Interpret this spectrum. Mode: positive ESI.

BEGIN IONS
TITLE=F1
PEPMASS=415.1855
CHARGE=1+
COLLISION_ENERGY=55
179.0855 100 C14H11+
178.0779 31 C14H10+•
115.0391 100 C5H7O3+
87.0445 45 C4H7O2+
83.0683 7
68.9213 5
55.0187 27 C3H3O+
END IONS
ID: Tentative composition C22H27N2O6+. Class: Fluorenes. Retention time: 8.7 min.

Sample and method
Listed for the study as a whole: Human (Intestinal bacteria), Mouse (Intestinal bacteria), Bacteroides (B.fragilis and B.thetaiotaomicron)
MS platform: Thermo Q-Exactive HF
Preparation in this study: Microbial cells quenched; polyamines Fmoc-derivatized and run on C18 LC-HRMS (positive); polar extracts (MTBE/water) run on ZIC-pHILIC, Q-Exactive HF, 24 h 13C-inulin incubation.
Method: Fmoc-derivatization-LC-HRMS
Material: culture medium supernatant
Time: 24 h
Treatment: 13C-labelled inulin tracer
Data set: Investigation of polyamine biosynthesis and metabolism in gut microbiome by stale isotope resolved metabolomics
